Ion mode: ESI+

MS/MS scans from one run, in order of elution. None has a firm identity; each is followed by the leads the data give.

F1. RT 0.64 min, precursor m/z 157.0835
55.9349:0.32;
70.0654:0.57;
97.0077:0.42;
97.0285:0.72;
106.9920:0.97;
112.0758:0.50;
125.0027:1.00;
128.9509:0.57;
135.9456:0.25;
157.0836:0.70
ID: By mass alone: 112.0758 C6H10NO+, 97.0285 C5H5O2+.

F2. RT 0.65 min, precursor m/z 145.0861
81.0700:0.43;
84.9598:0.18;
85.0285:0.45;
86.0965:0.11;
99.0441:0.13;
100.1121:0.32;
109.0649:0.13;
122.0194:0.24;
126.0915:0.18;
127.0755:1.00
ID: Precursor loses H2O to 127.0755, 2 H2O to 109.0649, C2H6O to 99.0441, CH2O2 + H2O to 81.0700. By mass alone: 127.0755 C7H11O2+, 99.0441 C5H7O2+, 85.0285 C4H5O2+, 81.0700 C6H9+.

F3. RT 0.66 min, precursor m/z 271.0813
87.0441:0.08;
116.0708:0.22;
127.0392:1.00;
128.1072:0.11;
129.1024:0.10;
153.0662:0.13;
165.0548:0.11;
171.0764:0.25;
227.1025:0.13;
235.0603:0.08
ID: Tentative composition C12H15O7+. Estimated probability 0.78.
Fragment ions: 87.0441: C4H7O2+ (C8H8O5 lost); 127.0392: C6H7O3+ (C6H8O4 lost); 165.0548: C9H9O3+ (C3H6O4 lost); 235.0603: C12H11O5+ (2 H2O lost)

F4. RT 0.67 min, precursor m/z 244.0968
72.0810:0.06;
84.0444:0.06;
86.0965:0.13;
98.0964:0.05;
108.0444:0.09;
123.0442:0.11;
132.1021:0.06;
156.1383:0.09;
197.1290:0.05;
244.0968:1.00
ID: The ion is C14H14NO3+. This scan alone may not settle the call.

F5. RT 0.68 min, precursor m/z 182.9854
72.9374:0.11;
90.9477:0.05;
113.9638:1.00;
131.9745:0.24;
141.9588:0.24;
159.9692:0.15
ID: Likely inorganic or metal-containing ion. Estimated probability 0.80.

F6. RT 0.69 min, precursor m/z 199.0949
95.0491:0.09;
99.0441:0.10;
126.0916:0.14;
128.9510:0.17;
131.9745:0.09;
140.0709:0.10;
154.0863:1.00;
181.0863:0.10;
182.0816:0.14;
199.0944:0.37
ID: Tentative composition C8H16NaO4+. This ion alone may not settle the call. Some main peaks are unassigned, so the spectrum may be mixed.

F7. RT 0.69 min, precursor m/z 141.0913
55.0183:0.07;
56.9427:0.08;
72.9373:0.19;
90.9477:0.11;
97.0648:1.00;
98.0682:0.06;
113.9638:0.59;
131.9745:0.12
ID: The ion is C8H13O2+. Some main peaks are unassigned, so the spectrum may be mixed.

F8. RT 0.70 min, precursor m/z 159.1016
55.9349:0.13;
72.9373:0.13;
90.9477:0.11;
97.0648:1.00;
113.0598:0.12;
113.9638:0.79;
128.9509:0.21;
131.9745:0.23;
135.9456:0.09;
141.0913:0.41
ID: Likely formula C8H14O3 ([M+H]+, ion C8H15O3+). Some main peaks are unassigned, so the spectrum may be mixed.

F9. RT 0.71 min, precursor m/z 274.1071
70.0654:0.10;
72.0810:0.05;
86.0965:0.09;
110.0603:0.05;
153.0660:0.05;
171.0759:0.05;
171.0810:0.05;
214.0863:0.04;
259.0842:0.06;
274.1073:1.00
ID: Tentative composition C15H16NO4+. Estimated probability 0.68.
Fragment ions: 70.0654: C4H8N+; 72.0810: C4H10N+; 110.0603: C6H8NO+ (C9H8O3 lost); 171.0810: C12H11O+ (C3H5NO3 lost); 214.0863: C13H12NO2+ (C2H4O2 lost); 259.0842: C14H13NO4+•; 274.1073: precursor

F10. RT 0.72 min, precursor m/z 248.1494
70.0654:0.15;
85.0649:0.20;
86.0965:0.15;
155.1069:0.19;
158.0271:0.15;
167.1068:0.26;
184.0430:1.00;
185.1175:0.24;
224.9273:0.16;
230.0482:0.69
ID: The ion is C11H22NO5+. This scan alone may not settle the call.

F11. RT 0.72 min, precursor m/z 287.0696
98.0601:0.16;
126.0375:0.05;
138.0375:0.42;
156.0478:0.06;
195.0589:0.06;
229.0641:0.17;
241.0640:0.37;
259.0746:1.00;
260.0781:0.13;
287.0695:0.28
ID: Likely formula C11H14N2O5S ([M+H]+, ion C11H15N2O5S+). Estimated probability 0.74.
Fragment ions: 98.0601: C5H8NO+ (C6H7NO4S lost); 126.0375: C6H8NS+ (C5H7NO5 lost); 138.0375: C7H8NS+ (C4H7NO5 lost); 156.0478: C7H10NOS+ (C4H5NO4 lost); 195.0589: C9H11N2OS+ (C2H4O4 lost); 229.0641: C9H13N2O3S+ (C2H2O2 lost); 241.0640: C10H13N2O3S+ (CH2O2 lost); 259.0746: C10H15N2O4S+ (CO lost); 287.0695: precursor

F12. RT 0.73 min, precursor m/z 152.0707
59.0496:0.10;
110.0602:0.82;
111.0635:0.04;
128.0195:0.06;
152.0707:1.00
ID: [M+H]+ of C8H9NO2; best candidate, uncertain: Acetaminophen, CC(=O)Nc1ccc(O)cc1. Estimated probability 0.60.
Fragment ions: 59.0496: C3H7O+ (C5H3NO lost); 110.0602: C6H8NO+ (C2H2O lost); 152.0707: precursor
Structure candidates for C8H9NO2 [M+H]+, most likely first: Acetaminophen, CC(=O)Nc1ccc(O)cc1, p=60%; not listed, p=40%

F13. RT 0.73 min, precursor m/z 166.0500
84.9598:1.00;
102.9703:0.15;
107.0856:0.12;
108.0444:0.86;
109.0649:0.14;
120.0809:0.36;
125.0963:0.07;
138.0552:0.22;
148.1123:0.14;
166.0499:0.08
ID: Likely formula C8H7NO3 ([M+H]+, ion C8H8NO3+). Some main peaks are unassigned, so the spectrum may be mixed.

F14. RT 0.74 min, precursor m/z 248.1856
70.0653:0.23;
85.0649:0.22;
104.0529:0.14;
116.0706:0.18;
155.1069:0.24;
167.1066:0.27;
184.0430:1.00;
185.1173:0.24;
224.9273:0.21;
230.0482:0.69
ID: The ion is C12H26NO4+. This scan alone may not settle the call.

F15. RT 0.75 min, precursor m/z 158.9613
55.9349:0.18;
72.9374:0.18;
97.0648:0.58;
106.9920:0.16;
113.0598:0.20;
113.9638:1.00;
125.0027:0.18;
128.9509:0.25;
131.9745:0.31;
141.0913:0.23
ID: Likely inorganic or metal-containing ion. Estimated probability 0.80.

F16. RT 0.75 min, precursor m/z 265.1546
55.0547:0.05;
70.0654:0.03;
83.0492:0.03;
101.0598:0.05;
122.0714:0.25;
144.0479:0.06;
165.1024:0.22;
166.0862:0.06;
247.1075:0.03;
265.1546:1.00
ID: The ion is C14H21N2O3+. This scan alone may not settle the call. Estimated probability 0.97.
Fragment ions: 55.0547: C4H7+; 70.0654: C4H8N+ (C10H13NO3 lost); 83.0492: C5H7O+ (C9H14N2O2 lost); 101.0598: C5H9O2+ (C9H12N2O lost); 165.1024: C9H13N2O+ (C5H8O2 lost); 166.0862: C9H12NO2+ (C5H9NO lost); 265.1546: precursor

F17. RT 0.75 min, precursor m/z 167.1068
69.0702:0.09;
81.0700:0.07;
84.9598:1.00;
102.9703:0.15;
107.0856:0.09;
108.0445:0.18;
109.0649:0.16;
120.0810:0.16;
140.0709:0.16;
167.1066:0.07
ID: By mass alone: 120.0810 C8H10N+, 109.0649 C7H9O+, 108.0445 C6H6NO+, 107.0856 C8H11+, 81.0700 C6H9+, 69.0702 C5H9+.

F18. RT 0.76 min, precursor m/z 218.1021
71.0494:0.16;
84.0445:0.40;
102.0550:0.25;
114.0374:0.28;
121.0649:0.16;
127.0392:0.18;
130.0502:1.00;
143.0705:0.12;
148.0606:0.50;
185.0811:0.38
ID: Tentatively 2-(butanoylamino)pentanedioic acid, CCCC(=O)NC(CCC(=O)O)C(=O)O or a related isomer (C9H15NO5, [M+H]+). This scan alone may not settle the call. Estimated probability 0.51.
Fragment ions: 71.0494: C4H7O+ (C5H9NO4 lost); 84.0445: C4H6NO+ (C5H10O4 lost); 102.0550: C4H8NO2+ (C5H8O3 lost); 121.0649: C8H9O+ (CH7NO4 lost); 127.0392: C6H7O3+ (C3H9NO2 lost); 130.0502: C5H8NO3+ (C4H8O2 lost); 143.0705: C7H11O3+ (C2H5NO2 lost); 148.0606: C5H10NO4+ (C4H6O lost)
Structure candidates for C9H15NO5 [M+H]+, most likely first: 2-(butanoylamino)pentanedioic acid, CCCC(=O)NC(CCC(=O)O)C(=O)O, p=25%; not listed, p=75%

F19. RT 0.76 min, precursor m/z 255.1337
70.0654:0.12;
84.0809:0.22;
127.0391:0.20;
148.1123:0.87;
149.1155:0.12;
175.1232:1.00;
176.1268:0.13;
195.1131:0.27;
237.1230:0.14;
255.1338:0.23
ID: [M+H]+ of C12H18N2O4; best candidate, uncertain: pyrraline, NC(CCCCn1c(C=O)ccc1CO)C(=O)O. Estimated probability 0.51.
Fragment ions: 70.0654: C4H8N+ (C8H11NO4 lost); 84.0809: C5H10N+ (C7H9NO4 lost); 127.0391: C6H7O3+ (C6H12N2O lost); 148.1123: C10H14N+ (C2H5NO4 lost); 175.1232: C11H15N2+ (CH4O4 lost); 195.1131: C10H15N2O2+ (C2H4O2 lost); 237.1230: C12H17N2O3+ (H2O lost); 255.1338: precursor
Structure candidates for C12H18N2O4 [M+H]+, most likely first: pyrraline, NC(CCCCn1c(C=O)ccc1CO)C(=O)O, p=51%; not listed, p=49%

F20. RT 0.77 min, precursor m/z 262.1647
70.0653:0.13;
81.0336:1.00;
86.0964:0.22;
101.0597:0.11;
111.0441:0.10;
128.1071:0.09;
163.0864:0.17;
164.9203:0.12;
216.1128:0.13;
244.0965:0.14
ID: Tentative composition C12H24NO5+. Estimated probability 0.58.
Fragment ions: 70.0653: C4H8N+ (C8H16O5 lost); 81.0336: C5H5O+ (C7H19NO4 lost); 86.0964: C5H12N+ (C7H12O5 lost); 101.0597: C5H9O2+ (C7H15NO3 lost); 111.0441: C6H7O2+ (C6H17NO3 lost); 128.1071: C7H14NO+ (C5H10O4 lost)

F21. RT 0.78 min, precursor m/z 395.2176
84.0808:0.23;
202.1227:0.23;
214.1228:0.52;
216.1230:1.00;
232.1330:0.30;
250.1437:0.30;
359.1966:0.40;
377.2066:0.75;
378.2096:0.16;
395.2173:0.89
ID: Likely formula C20H30N2O6 ([M+H]+, ion C20H31N2O6+). Estimated probability 0.81.
Fragment ions: 84.0808: C5H10N+; 202.1227: C13H16NO+ (C7H15NO5 lost); 214.1228: C14H16NO+ (C6H15NO5 lost); 216.1230: C10H18NO4+ (C10H13NO2 lost); 232.1330: C14H18NO2+ (C6H13NO4 lost); 250.1437: C14H20NO3+ (C6H11NO3 lost); 359.1966: C20H27N2O4+ (2 H2O lost); 377.2066: C20H29N2O5+ (H2O lost); 395.2173: precursor

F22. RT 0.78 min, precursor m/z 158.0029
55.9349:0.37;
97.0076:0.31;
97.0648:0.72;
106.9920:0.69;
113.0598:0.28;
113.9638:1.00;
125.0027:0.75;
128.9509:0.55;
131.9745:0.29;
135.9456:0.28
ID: Reads as iron adduct ion (FeC5H10O2+). Estimated probability 0.97.

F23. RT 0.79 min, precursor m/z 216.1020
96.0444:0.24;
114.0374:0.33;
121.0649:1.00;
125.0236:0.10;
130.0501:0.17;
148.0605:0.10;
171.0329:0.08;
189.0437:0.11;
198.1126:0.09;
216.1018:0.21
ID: Tentative composition C13H14NO2+. Estimated probability 0.62.
Fragment ions: 96.0444: C5H6NO+ (C8H8O lost); 121.0649: C8H9O+ (C5H5NO lost); 216.1018: precursor

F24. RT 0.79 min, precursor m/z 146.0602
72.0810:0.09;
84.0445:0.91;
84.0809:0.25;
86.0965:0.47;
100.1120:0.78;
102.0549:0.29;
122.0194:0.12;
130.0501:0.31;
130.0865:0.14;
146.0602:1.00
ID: Tentative composition C9H8NO+. This scan alone may not settle the call. Some main peaks are unassigned, so the spectrum may be mixed.

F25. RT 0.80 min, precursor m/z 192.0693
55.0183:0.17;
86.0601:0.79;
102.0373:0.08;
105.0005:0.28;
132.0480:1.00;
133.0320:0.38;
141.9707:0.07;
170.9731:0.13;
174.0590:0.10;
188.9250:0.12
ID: Likely 3-(2-acetamidoethylsulfanyl)propanoic acid, CC(=O)NCCSCCC(=O)O (C7H13NO3S, [M+H]+). Estimated probability 0.71.
Fragment ions: 55.0183: C3H3O+ (C4H11NO2S lost); 86.0601: C4H8NO+ (piece *CCNC(C)=O); 102.0373: C4H8NS+ (C3H6O3 lost); 105.0005: C3H5O2S+ (C4H9NO lost); 132.0480: C5H10NOS+ (piece *CSCCNC(C)=O); 133.0320: C5H9O2S+ (piece *CCSCCC(=O)O); 174.0590: C7H12NO2S+ (H2O lost)
Structure candidates for C7H13NO3S [M+H]+, most likely first: 3-(2-acetamidoethylsulfanyl)propanoic acid, CC(=O)NCCSCCC(=O)O, p=71%; not listed, p=29%

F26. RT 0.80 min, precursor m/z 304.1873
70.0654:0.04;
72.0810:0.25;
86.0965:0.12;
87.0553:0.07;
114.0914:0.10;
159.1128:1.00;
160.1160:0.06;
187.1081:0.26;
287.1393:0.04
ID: Tentatively Ser-Val-Val, CC(C)C(NC(=O)C(NC(=O)C(N)CO)C(C)C)C(=O)O or a related isomer (C13H25N3O5, [M+H]+). Estimated probability 0.64.
Fragment ions: 70.0654: C4H8N+; 72.0810: C4H10N+; 86.0965: C5H12N+; 87.0553: C3H7N2O+; 114.0914: C6H12NO+ (C7H14N2O4 lost); 159.1128: C7H15N2O2+ (C6H11NO3 lost); 187.1081: C8H15N2O3+ (C5H11NO2 lost)
Structure candidates for C13H25N3O5 [M+H]+, most likely first: Ser-Val-Val, CC(C)C(NC(=O)C(NC(=O)C(N)CO)C(C)C)C(=O)O, p=64%; not listed, p=36%

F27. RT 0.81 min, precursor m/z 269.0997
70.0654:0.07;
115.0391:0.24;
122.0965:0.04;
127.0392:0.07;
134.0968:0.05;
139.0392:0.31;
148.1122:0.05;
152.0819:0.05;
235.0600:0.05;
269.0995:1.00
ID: By mass alone: 152.0819 C7H10N3O+, 148.1122 C10H14N+, 134.0968 C9H12N+, 127.0392 C6H7O3+, 122.0965 C8H12N+, 115.0391 C5H7O3+, 70.0654 C4H8N+.

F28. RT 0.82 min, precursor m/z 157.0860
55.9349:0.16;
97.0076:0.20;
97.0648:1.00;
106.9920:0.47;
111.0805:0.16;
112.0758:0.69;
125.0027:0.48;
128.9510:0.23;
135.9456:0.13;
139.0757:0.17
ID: Likely formula C8H12O3 ([M+H]+, ion C8H13O3+). Some main peaks are unassigned, so the spectrum may be mixed.

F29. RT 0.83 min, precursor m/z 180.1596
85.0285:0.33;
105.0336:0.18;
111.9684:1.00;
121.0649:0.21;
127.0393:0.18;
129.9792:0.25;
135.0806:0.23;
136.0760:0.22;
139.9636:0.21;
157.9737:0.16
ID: Likely inorganic or metal-containing ion. This scan alone may not settle the call. Estimated probability 0.78.

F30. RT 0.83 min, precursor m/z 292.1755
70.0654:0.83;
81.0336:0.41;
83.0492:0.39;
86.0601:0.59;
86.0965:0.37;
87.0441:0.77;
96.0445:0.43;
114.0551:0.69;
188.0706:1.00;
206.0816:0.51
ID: Likely formula C13H25NO6 ([M+H]+, ion C13H26NO6+). Estimated probability 0.75.
Fragment ions: 70.0654: C4H8N+; 81.0336: C5H5O+; 83.0492: C5H7O+; 86.0601: C4H8NO+; 86.0965: C5H12N+; 87.0441: C4H7O2+; 96.0445: C5H6NO+ (C8H20O5 lost); 114.0551: C5H8NO2+ (C8H18O4 lost)
